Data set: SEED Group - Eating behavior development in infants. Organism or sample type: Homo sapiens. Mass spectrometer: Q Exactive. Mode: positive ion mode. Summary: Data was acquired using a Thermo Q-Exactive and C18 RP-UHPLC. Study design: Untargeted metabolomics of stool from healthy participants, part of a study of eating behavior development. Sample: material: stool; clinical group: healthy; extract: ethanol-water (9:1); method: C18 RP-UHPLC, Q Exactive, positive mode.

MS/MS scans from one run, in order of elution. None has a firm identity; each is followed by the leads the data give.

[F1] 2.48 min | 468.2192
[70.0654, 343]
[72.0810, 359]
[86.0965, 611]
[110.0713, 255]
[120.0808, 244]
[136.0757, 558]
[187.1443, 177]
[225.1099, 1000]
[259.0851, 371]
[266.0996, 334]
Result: Fragments with one fitting formula: 136.0757 C8H10NO+, 120.0808 C8H10N+, 110.0713 C5H8N3+, 86.0965 C5H12N+, 72.0810 C4H10N+, 70.0654 C4H8N+. Often a marker: 136.0757 (tyrosine immonium), 120.0808 (phenylalanine immonium), 110.0713 (histidine immonium); isomers are possible.

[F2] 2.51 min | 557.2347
[89.0597, 781] C4H9O2+
[120.0807, 1000] C8H10N+
[133.0859, 470]
[136.0756, 708] C8H10NO+
[165.0546, 249] C9H9O3+
[177.1015, 726] C10H13N2O+
[182.0811, 881] C9H12NO3+
[193.0970, 269] C10H13N2O2+
[205.0972, 263] C11H13N2O2+
[239.1025, 510] C11H15N2O4+
Result: C26H33N6O8+; most likely C26H32N6O8 as [M+H]+. No structure assigned. (p = 0.80).
Ranked candidates for C26H32N6O8 [M+H]+: NC(Cc1ccccc1)C(=O)NCC(=O)NCC(=O)NCC(=O)NCC(=O)NC(Cc1ccc(O)cc1)C(=O)O 31%; NC(=O)CC(NC(=O)C(Cc1ccccc1)NC(=O)CNC(=O)CNC(=O)C(N)Cc1ccc(O)cc1)C(=O)O 4%; not listed 65%

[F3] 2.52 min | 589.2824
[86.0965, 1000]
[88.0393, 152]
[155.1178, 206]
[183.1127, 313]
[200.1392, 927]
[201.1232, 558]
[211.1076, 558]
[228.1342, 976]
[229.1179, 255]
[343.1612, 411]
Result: Fragments with one fitting formula: 155.1178 C8H15N2O+, 88.0393 C3H6NO2+, 86.0965 C5H12N+. Often a marker: 86.0965 (leucine or isoleucine immonium); isomers are possible.

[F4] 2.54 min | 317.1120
[77.0057, 161]
[84.0808, 125] C5H10N+
[86.0965, 459]
[94.0321, 162]
[129.1021, 111]
[159.0553, 128] C9H7N2O+
[187.0865, 282] C11H11N2O+
[202.0861, 460] C12H12NO2+
[212.0706, 664] C13H10NO2+
[229.0971, 1000] C13H13N2O2+ loss of C3H4O3
Result: Best ion formula, uncertain: C16H17N2O5+. (p = 0.61)

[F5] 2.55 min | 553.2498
[84.0444, 123] C4H6NO+
[86.0965, 210] C5H12N+
[102.0549, 129] C4H8NO2+
[132.1019, 258] C6H14NO2+
[136.0757, 1000] C8H10NO+
[197.1283, 209] C10H17N2O2+
[202.0860, 99] C12H12NO2+
[243.1337, 541] C11H19N2O4+
[265.1179, 394] C13H17N2O4+
[293.1125, 270] C14H17N2O5+
Result: Tentatively CCC(C)C(NC(=O)C(CCC(=O)O)NC(=O)C(CCC(=O)O)NC(=O)C(N)Cc1ccc(O)cc1)C(=O)O or a related isomer (C25H36N4O10, [M+H]+). (p = 0.51).
Ranked candidates for C25H36N4O10 [M+H]+: CCC(C)C(NC(=O)C(CCC(=O)O)NC(=O)C(CCC(=O)O)NC(=O)C(N)Cc1ccc(O)cc1)C(=O)O 17%; CC(C)CC(NC(=O)C(CCC(=O)O)NC(=O)C(CCC(=O)O)NC(=O)C(N)Cc1ccc(O)cc1)C(=O)O (in silico) 5%; not listed 78%

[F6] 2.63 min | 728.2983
[115.0503, 122] C4H7N2O2+
[120.0808, 230] C8H10N+
[127.0501, 111] C5H7N2O2+
[136.0757, 1000] C8H10NO+
[166.0862, 263] C9H12NO2+
[172.0718, 123] C6H10N3O3+
[223.1079, 181] C11H15N2O3+
[229.0932, 163]
[233.0920, 129] C12H13N2O3+
[290.1132, 114] C14H16N3O4+
Result: C32H42N9O11+; most likely C32H41N9O11 as [M+H]+. No structure assigned. Likely class: Polypeptides. (p = 0.79).
Ranked candidates for C32H41N9O11 [M+H]+: NC(=O)CC(N)C(=O)NC(CC(N)=O)C(=O)NC(CC(N)=O)C(=O)NCC(=O)NC(Cc1ccc(O)cc1)C(=O)NC(Cc1ccccc1)C(=O)O (in silico) 13%; not listed 87%

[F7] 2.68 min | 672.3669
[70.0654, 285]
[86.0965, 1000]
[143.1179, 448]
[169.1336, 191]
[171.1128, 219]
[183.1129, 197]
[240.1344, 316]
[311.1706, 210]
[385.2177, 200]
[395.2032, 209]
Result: Fragments with one fitting formula: 171.1128 C8H15N2O2+, 169.1336 C9H17N2O+, 143.1179 C7H15N2O+, 86.0965 C5H12N+, 70.0654 C4H8N+. Often a marker: 86.0965 (leucine or isoleucine immonium), 70.0654 (proline immonium); isomers are possible.

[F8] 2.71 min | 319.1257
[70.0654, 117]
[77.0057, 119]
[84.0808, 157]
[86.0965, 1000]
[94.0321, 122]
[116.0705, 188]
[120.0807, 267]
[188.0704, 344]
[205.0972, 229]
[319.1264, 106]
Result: Fragments with one fitting formula: 120.0807 C8H10N+, 116.0705 C5H10NO2+, 86.0965 C5H12N+, 84.0808 C5H10N+, 70.0654 C4H8N+. Often a marker: 120.0807 (phenylalanine immonium), 86.0965 (leucine or isoleucine immonium), 84.0808 (lysine or pipecolate immonium); isomers are possible. Tentative formulas, best first: C14H20N2NaO5+ 0.09.

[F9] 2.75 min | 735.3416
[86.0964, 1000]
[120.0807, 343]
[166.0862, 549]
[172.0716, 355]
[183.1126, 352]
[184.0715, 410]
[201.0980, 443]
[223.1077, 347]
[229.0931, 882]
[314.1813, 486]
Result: Fragments with one fitting formula: 172.0716 C6H10N3O3+, 120.0807 C8H10N+, 86.0964 C5H12N+. Often a marker: 120.0807 (phenylalanine immonium); isomers are possible.

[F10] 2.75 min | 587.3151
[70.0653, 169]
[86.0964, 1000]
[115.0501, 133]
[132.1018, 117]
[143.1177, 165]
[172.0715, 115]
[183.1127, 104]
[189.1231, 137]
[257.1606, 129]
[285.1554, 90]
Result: Fragments with one fitting formula: 172.0715 C6H10N3O3+, 143.1177 C7H15N2O+, 132.1018 C6H14NO2+, 115.0501 C4H7N2O2+, 86.0964 C5H12N+, 70.0653 C4H8N+. Often a marker: 70.0653 (proline immonium); isomers are possible.

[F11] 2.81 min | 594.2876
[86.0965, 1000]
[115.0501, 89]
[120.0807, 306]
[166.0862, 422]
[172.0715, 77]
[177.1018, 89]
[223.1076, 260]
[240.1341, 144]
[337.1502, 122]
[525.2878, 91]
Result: Fragments with one fitting formula: 172.0715 C6H10N3O3+, 120.0807 C8H10N+, 115.0501 C4H7N2O2+, 86.0965 C5H12N+. Often a marker: 120.0807 (phenylalanine immonium), 86.0965 (leucine or isoleucine immonium); isomers are possible.

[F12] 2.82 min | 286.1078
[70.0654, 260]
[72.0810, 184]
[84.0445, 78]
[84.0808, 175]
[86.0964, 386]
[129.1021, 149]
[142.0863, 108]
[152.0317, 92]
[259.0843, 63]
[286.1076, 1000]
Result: Fragments with one fitting formula: 129.1021 C6H13N2O+, 86.0964 C5H12N+, 84.0808 C5H10N+, 84.0445 C4H6NO+, 72.0810 C4H10N+, 70.0654 C4H8N+. Often a marker: 86.0964 (leucine or isoleucine immonium), 84.0808 (lysine or pipecolate immonium), 84.0445 (glutamate or glutamine fragment); isomers are possible.

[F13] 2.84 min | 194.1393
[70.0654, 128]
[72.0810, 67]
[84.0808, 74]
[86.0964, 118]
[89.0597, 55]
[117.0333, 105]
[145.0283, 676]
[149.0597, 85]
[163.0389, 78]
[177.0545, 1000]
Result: Fragments with one fitting formula: 89.0597 C4H9O2+, 86.0964 C5H12N+, 72.0810 C4H10N+.

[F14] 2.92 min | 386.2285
[70.0653, 352] C4H8N+
[72.0810, 145] C4H10N+
[84.0808, 150] C5H10N+
[86.0964, 744] C5H12N+
[112.1120, 1000] C7H14N+
[128.0705, 203] C6H10NO2+
[133.1009, 154]
[175.1479, 205] C13H19+
[241.1544, 667] C12H21N2O3+
[269.1491, 192] C13H21N2O4+
Result: C18H32N3O6+; most likely C18H31N3O6 as [M+H]+. No structure assigned. Likely class: Carboxylic acids and derivatives. A better scan would help confirm this. (p = 0.90)

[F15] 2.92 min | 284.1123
[84.0445, 225] C4H6NO+
[86.0965, 232] C5H12N+
[89.0597, 596] C4H9O2+
[109.0648, 1000] C7H9O+
[110.0713, 430]
[120.0807, 328] C8H10N+
[130.0498, 467] C5H8NO3+
[137.0596, 306] C8H9O2+
[144.0706, 320]
[166.0838, 257]
Result: Best ion formula, uncertain: C13H18NO6+. (p = 0.83)

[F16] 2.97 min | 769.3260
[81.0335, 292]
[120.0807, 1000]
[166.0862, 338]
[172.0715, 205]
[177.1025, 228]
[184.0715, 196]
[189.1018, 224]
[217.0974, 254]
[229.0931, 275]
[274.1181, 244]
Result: Fragments with one fitting formula: 172.0715 C6H10N3O3+, 120.0807 C8H10N+, 81.0335 C5H5O+. Often a marker: 120.0807 (phenylalanine immonium); isomers are possible.

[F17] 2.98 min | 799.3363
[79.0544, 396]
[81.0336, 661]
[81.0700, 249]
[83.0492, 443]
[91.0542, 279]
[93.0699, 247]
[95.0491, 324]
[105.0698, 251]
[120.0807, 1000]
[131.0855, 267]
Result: Fragments with one fitting formula: 131.0855 C10H11+, 120.0807 C8H10N+, 105.0698 C8H9+, 95.0491 C6H7O+, 93.0699 C7H9+, 91.0542 C7H7+, 83.0492 C5H7O+, 81.0700 C6H9+, 81.0336 C5H5O+, 79.0544 C6H7+. Often a marker: 120.0807 (phenylalanine immonium), 91.0542 (benzyl or tropylium); isomers are possible.

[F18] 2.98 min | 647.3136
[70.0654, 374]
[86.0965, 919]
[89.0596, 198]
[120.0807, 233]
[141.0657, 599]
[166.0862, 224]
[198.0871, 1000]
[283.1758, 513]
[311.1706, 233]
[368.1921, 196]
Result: Fragments with one fitting formula: 141.0657 C6H9N2O2+, 120.0807 C8H10N+, 89.0596 C4H9O2+, 86.0965 C5H12N+, 70.0654 C4H8N+. Often a marker: 120.0807 (phenylalanine immonium), 89.0596 (polyethylene glycol unit), 86.0965 (leucine or isoleucine immonium); isomers are possible.

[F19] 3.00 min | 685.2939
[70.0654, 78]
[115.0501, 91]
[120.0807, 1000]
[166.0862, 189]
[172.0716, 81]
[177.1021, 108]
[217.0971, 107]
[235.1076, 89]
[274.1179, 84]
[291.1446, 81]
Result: Fragments with one fitting formula: 172.0716 C6H10N3O3+, 120.0807 C8H10N+, 115.0501 C4H7N2O2+, 70.0654 C4H8N+. Often a marker: 120.0807 (phenylalanine immonium); isomers are possible.

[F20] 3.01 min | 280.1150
[70.0654, 124] C4H8N+
[84.0808, 228] C5H10N+
[86.0965, 441] C5H12N+
[110.0713, 204]
[117.0698, 157] C9H9+
[120.0807, 355] C8H10N+
[129.1021, 159]
[130.0651, 138] C9H8N+
[156.0768, 111]
[280.1153, 1000] C12H19NNaO5+ (precursor)
Result: Best ion formula, uncertain: C12H19NNaO5+. Another ion of the same compound would help confirm this. (p = 0.66)

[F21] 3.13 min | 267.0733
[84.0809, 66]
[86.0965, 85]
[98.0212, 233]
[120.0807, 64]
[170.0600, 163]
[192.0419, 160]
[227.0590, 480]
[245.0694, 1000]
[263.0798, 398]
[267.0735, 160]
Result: Best ion formula, uncertain: C13H12N2NaO3+. This spectrum alone may not be enough to confirm it. Much of the strong signal is not assigned to this ion.

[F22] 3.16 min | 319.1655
[70.0654, 353] C4H8N+
[84.0808, 400] C5H10N+
[86.0965, 591] C5H12N+
[89.0597, 354]
[120.0808, 331] C8H10N+
[159.0917, 526] C10H11N2+
[257.1647, 803] C16H21N2O+ loss of CH2O3
[283.1434, 232] C17H19N2O2+ loss of 2 H2O
[301.1539, 1000] C17H21N2O3+ loss of H2O
[319.1648, 812] C17H23N2O4+ (precursor)
Result: Best ion formula, uncertain: C17H23N2O4+. A better scan would help confirm this. (p = 0.82).
Ranked candidates: Crinamine, COC1C=CC23c4cc5c(cc4CN(CC2O)C3C1)OCO5 as [M+NH4]+ 17%; CCc1c(Cc2[nH]c(C(=O)O)c(C)c2CC)[nH]c(C(=O)O)c1C as [M+H]+ 6%; not listed 77%

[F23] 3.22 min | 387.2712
[70.0654, 477] C4H8N+
[86.0964, 294] C5H12N+
[112.0869, 147] C5H10N3+
[112.1120, 443] C7H14N+
[169.1335, 166] C9H17N2O+
[211.1553, 278] C10H19N4O+
[227.1390, 291] C11H19N2O3+
[241.1545, 289] C12H21N2O3+
[274.1868, 236] C11H24N5O3+
[387.2716, 1000] C17H35N6O4+ (precursor)
Result: C17H35N6O4+; most likely C17H34N6O4 as [M+H]+. No structure assigned. (p = 0.79).
Ranked candidates for C17H34N6O4 [M+H]+: Val-Arg-Ile, CCC(C)C(NC(=O)C(CCCN=C(N)N)NC(=O)C(N)C(C)C)C(=O)O 21%; Arg-Val-Ile, CCC(C)C(NC(=O)C(NC(=O)C(N)CCCN=C(N)N)C(C)C)C(=O)O 15%; Ile-Arg-Val, CCC(C)C(N)C(=O)NC(CCCN=C(N)N)C(=O)NC(C(=O)O)C(C)C 7%; Val-Arg-Leu, CC(C)CC(NC(=O)C(CCCN=C(N)N)NC(=O)C(N)C(C)C)C(=O)O 4%; not listed 53%

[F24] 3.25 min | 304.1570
[121.1011, 258] C9H13+
[131.0854, 264] C10H11+
[145.1011, 564] C11H13+
[149.0961, 214] C10H13O+
[163.1117, 436] C11H15O+
[173.0960, 303] C12H13O+
[191.1065, 1000] C12H15O2+
[209.1171, 816] C12H17O3+ loss of C2H9NOS
[227.1278, 456] C12H19O4+ loss of C2H7NS
[287.1303, 402] C14H23O4S+ loss of NH3
Result: Best ion formula, uncertain: C14H26NO4S+. Another ion of the same compound would help confirm this. (p = 0.52)

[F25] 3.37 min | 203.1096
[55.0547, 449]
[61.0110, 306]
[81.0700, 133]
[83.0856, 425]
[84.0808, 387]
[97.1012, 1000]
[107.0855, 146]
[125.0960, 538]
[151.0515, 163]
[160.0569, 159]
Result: Fragments with one fitting formula: 125.0960 C8H13O+, 97.1012 C7H13+, 83.0856 C6H11+, 81.0700 C6H9+, 55.0547 C4H7+.

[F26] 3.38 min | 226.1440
[57.0703, 93] C4H9+
[72.0810, 69] C4H10N+
[79.0544, 144] C6H7+
[81.0700, 124] C6H9+
[86.0237, 198] C3H4NO2+
[107.0491, 237] C7H7O+
[109.0648, 99] C7H9O+
[135.0440, 647]
[142.0862, 470] C7H12NO2+ loss of C5H8O
[226.1438, 1000] C12H20NO3+ (precursor)
Result: Ion formula C12H20NO3+; adduct and structure open. (p = 0.99)

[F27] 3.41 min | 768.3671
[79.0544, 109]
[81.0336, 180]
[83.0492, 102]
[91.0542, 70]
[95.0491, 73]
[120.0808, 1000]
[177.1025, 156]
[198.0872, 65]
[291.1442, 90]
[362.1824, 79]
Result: Fragments with one fitting formula: 120.0808 C8H10N+, 95.0491 C6H7O+, 91.0542 C7H7+, 83.0492 C5H7O+, 81.0336 C5H5O+, 79.0544 C6H7+. Often a marker: 120.0808 (phenylalanine immonium); isomers are possible.

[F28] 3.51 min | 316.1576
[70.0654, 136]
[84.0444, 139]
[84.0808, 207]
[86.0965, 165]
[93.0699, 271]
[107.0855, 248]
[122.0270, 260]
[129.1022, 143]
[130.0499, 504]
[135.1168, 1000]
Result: Tentative formulas, best first: C15H26NO4S+ 0.57. The first would be C15H25NO4S as [M+H]+. Under C15H26NO4S+: fragment formulas: 135.1168 C10H15+, 130.0499 C5H8NO3+, 122.0270 C3H8NO2S+, 107.0855 C8H11+, 93.0699 C7H9+, 86.0965 C5H12N+, 84.0808 C5H10N+, 84.0444 C4H6NO+, 70.0654 C4H8N+.

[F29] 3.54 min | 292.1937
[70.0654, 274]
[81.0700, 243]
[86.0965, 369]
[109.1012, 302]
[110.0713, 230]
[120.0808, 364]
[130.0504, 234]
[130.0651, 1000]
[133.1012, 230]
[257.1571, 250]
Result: Losses from the precursor: H2O + NH3 to 257.1571. Tentative formulas, best first: C14H30NO3S+ 0.77. The first would be C14H29NO3S as [M+H]+. Under C14H30NO3S+: main product ions: 257.1571 C14H25O2S+, 130.0504 C5H8NO3+, 120.0808 C8H10N+, 109.1012 C8H13+, 86.0965 C5H12N+, 81.0700 C6H9+, 70.0654 C4H8N+.

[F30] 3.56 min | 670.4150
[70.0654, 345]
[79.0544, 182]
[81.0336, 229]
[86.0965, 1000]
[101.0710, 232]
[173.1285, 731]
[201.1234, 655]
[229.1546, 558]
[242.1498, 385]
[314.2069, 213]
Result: Best ion formula, uncertain: C35H60NO11+. Another ion of the same compound would help confirm this.

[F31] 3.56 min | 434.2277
[70.0654, 149] C4H8N+
[86.0965, 253] C5H12N+
[110.0600, 130] C6H8NO+
[112.1121, 538] C7H14N+
[120.0808, 427] C8H10N+
[128.0706, 226] C6H10NO2+
[146.0964, 1000] C10H12N+
[259.1801, 183] C16H23N2O+
[275.1387, 752] C15H19N2O3+
[303.1335, 184] C16H19N2O4+
Result: Best ion formula, uncertain: C22H32N3O6+. (p = 0.57)

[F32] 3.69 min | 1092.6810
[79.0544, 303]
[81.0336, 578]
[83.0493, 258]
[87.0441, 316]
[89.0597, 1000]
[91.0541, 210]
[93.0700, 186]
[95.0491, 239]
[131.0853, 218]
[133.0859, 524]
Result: Fragments with one fitting formula: 131.0853 C10H11+, 95.0491 C6H7O+, 93.0700 C7H9+, 91.0541 C7H7+, 89.0597 C4H9O2+, 87.0441 C4H7O2+, 83.0493 C5H7O+, 81.0336 C5H5O+, 79.0544 C6H7+. Often a marker: 91.0541 (benzyl or tropylium), 89.0597 (polyethylene glycol unit); isomers are possible.

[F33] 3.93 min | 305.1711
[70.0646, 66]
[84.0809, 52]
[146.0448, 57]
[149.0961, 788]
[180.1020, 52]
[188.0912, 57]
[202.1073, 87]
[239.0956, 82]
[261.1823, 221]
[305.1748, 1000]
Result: Losses from the precursor: CO2 to 261.1823. Fragments with one fitting formula: 149.0961 C10H13O+, 146.0448 C5H8NO4+, 84.0809 C5H10N+, 70.0646 C4H8N+.

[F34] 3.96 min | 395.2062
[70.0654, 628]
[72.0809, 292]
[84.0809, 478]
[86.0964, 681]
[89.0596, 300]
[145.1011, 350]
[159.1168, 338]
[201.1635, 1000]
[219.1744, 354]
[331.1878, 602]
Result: Losses from the precursor: C6H8O6 to 219.1744. Fragments with one fitting formula: 159.1168 C12H15+, 145.1011 C11H13+, 89.0596 C4H9O2+, 86.0964 C5H12N+, 84.0809 C5H10N+, 72.0809 C4H10N+, 70.0654 C4H8N+. Often a marker: 89.0596 (polyethylene glycol unit), 86.0964 (leucine or isoleucine immonium), 84.0809 (lysine or pipecolate immonium); isomers are possible.
